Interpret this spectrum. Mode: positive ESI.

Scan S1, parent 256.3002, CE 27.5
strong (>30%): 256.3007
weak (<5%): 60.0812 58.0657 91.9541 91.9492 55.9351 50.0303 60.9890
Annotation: Tentatively Trimethyltetradecylammonium, CCCCCCCCCCCCCC[N+](C)(C)C or a related isomer (C17H38N, [M]+). Retention time: 1535 s.

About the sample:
Organism or sample type: Mus musculus
Acquired on: Thermo Q Exactive Orbitrap
Study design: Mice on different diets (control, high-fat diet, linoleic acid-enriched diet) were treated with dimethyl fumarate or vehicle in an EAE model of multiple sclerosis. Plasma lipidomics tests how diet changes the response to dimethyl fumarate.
Run details: treatment: vehicle; material: blood plasma; medium: linoleic acid-enriched diet; sample source: Plasma; diet: LA
Study: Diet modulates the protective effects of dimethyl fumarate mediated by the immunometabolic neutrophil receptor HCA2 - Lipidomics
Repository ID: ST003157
